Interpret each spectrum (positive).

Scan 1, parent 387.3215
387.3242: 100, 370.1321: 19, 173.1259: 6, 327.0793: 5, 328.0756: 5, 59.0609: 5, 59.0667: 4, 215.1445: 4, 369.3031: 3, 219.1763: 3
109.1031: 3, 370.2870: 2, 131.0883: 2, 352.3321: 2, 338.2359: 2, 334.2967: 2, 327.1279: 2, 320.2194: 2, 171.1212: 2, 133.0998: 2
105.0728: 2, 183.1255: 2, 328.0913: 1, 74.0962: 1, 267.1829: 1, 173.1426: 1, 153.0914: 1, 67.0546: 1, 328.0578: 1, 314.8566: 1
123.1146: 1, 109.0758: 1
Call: Low-mass fragments fit 74.0962 C4H12N+, 67.0546 C5H7+, 59.0609 C2H7N2+. Formula: undetermined. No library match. Eluted at 81 s.

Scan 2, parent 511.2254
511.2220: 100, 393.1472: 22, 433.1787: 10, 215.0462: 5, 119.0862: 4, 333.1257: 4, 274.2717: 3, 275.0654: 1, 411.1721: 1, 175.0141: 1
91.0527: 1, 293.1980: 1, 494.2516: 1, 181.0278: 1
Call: Precursor loses C6H6 to 433.1787. Low-mass fragments fit 119.0862 C9H11+. Formula: undetermined. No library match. Eluted at 59 s.

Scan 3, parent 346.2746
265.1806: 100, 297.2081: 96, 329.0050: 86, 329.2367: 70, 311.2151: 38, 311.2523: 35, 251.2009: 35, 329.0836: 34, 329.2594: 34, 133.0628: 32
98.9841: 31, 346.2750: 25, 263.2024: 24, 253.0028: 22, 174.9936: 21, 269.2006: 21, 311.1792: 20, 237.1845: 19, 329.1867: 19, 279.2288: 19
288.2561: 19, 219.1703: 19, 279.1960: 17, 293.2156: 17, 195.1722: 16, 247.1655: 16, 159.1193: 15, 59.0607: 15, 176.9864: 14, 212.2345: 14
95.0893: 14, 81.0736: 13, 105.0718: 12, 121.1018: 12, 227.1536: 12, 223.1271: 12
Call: Tentative composition C22H36NO2+. Eluted at 53 s.

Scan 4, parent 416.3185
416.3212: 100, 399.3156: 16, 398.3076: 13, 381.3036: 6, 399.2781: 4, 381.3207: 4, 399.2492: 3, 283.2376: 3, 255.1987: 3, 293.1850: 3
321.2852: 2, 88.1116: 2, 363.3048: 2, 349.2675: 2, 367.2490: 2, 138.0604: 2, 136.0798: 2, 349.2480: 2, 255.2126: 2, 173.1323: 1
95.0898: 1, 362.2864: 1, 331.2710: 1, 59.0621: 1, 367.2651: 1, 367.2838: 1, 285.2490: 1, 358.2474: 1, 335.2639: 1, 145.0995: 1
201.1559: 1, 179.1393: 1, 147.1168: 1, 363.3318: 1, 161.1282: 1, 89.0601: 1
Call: Precursor loses H2O to 398.3076. Tentative formulas, best first: C26H42NO3+ (score 0.67, explains 53%); C23H46NO3S+ (score 0.33, explains 49%). Assuming C26H42NO3+: peaks explained: 398.3076 C26H40NO2+, 367.2651 C25H35O2+, 362.2864 C26H36N+, 255.2126 C19H27+, 173.1323 C13H17+, 147.1168 C11H15+, 88.1116 C5H14N+. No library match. Eluted at 83 s.

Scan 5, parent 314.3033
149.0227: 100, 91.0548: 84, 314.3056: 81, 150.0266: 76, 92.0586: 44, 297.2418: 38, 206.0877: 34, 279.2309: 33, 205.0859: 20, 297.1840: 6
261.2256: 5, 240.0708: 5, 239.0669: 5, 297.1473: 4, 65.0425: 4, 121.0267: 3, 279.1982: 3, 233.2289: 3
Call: Ion formula C19H40NO2+; adduct and structure open. Much of the strong signal is not assigned to this ion. Eluted at 58 s.

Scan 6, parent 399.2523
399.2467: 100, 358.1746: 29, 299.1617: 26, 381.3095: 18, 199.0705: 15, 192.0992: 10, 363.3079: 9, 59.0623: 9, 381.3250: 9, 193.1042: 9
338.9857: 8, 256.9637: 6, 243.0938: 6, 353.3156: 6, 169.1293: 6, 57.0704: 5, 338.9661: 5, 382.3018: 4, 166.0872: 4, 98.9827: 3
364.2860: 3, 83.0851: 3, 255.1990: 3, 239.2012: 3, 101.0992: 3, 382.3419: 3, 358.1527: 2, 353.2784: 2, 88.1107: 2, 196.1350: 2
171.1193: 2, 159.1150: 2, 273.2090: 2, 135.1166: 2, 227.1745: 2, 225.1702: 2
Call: Low-mass fragments fit 135.1166 C10H15+, 83.0851 C6H11+, 57.0704 C4H9+. Formula: undetermined. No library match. Eluted at 110 s.

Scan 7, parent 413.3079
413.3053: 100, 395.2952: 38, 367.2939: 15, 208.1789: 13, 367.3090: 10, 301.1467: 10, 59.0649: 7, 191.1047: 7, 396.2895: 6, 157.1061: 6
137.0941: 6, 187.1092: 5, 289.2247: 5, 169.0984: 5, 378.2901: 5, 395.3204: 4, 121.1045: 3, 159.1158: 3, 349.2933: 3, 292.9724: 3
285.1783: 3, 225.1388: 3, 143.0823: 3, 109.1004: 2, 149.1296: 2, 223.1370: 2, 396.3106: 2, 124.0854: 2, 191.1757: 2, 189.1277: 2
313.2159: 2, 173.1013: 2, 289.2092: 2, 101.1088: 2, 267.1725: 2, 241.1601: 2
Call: Tentative composition C27H41O3+. This scan alone may not settle the call. Eluted at 79 s.

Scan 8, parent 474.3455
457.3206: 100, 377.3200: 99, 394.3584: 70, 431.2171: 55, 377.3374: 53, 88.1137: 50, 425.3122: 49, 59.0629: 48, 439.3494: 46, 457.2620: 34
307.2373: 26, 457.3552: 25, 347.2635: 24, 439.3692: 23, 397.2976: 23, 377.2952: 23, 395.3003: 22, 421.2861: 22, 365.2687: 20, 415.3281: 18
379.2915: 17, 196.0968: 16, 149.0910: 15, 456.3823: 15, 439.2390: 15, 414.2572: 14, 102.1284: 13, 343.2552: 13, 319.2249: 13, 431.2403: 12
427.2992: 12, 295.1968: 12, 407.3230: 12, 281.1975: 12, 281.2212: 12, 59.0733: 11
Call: Precursor loses NH3 to 457.3206. Low-mass fragments fit 149.0910 C5H13N2O3+, 102.1284 C6H16N+. Formula: undetermined. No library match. Eluted at 74 s.

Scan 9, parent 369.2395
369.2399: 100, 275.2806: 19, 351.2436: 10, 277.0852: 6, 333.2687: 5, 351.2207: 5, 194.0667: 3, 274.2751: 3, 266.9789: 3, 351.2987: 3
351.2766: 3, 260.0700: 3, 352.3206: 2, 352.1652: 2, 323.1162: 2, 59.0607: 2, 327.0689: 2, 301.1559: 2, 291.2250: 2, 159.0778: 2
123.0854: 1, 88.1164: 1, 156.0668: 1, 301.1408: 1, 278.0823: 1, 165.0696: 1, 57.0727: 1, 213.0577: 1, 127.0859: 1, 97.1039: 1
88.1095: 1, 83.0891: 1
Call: Tentative composition C22H34NaO3+. This ion alone may not settle the call. Eluted at 56 s.

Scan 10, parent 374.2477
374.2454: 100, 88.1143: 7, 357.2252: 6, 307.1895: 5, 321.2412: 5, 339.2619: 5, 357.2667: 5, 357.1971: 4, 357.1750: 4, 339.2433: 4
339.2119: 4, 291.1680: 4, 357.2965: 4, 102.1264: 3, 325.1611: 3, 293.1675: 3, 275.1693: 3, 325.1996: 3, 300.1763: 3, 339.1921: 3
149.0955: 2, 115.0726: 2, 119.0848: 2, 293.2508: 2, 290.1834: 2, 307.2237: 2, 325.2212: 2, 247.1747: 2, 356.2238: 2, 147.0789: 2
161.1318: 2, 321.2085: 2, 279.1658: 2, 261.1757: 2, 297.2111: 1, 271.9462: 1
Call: Precursor loses H2O + NH3 to 339.2119. Formula: undetermined. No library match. Eluted at 30 s.

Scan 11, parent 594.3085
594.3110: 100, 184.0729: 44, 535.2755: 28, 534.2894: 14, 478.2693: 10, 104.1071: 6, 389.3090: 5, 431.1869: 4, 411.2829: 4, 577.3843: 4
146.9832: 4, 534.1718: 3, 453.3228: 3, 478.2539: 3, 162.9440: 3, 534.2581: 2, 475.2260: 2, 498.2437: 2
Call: Precursor loses C2H4O2 to 534.2894. Low-mass fragments fit 104.1071 C5H14NO+. Formula: undetermined. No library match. Eluted at 100 s.

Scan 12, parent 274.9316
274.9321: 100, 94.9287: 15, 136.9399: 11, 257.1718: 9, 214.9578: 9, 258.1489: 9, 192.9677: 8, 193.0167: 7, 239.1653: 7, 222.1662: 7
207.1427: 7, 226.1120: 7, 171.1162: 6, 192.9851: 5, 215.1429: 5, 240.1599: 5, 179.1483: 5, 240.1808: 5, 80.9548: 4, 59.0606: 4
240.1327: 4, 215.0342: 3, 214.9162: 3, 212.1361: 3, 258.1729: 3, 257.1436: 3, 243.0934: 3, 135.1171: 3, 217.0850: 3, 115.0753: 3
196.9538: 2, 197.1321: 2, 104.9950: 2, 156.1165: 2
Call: Low-mass fragments fit 59.0606 C2H7N2+. Formula: undetermined. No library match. Eluted at 25 s.

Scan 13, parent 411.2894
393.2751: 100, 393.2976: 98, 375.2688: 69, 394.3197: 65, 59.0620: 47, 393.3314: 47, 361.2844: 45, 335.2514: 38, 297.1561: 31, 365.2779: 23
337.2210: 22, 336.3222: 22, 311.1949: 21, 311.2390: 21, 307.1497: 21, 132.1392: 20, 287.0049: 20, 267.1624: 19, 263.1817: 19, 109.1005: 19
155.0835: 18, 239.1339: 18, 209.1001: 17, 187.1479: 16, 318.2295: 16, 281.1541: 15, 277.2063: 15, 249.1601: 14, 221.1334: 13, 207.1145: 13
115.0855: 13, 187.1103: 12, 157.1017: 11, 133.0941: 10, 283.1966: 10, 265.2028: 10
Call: Precursor loses 2 H2O to 375.2688. Low-mass fragments fit 157.1017 C12H13+, 132.1392 C7H18NO+, 115.0855 C5H11N2O+. Formula: undetermined. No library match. Eluted at 91 s.

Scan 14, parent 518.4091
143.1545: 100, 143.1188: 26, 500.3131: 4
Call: Low-mass fragments fit 143.1545 C8H19N2+, 143.1188 C7H15N2O+. Formula: undetermined. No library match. Eluted at 36 s.

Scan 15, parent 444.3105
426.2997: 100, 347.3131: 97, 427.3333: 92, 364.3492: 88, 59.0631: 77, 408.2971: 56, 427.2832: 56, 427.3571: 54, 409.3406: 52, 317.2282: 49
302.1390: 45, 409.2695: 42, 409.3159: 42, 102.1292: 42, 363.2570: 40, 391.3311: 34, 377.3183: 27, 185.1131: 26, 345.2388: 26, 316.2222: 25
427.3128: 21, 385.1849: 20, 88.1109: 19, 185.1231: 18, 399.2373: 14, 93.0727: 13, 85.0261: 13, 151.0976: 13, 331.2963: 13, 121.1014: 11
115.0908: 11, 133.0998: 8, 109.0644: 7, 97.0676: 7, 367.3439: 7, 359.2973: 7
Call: Tentative composition C27H42NO4+. Eluted at 91 s.

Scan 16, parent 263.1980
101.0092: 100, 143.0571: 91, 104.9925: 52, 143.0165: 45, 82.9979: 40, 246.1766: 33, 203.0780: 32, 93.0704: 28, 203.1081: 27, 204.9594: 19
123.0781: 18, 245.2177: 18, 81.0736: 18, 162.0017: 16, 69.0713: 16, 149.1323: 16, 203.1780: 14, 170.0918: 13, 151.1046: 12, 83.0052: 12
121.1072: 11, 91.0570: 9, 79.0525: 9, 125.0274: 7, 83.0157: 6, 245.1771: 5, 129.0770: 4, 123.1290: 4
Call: Precursor loses C2H4O2 to 203.1780. Formula: undetermined. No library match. Eluted at 52 s.

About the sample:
Source: Mus musculus
Genotype: wild type
Material: macrophages
Treatment: BSA (control)
Method: QTOF positive mode
Dataset: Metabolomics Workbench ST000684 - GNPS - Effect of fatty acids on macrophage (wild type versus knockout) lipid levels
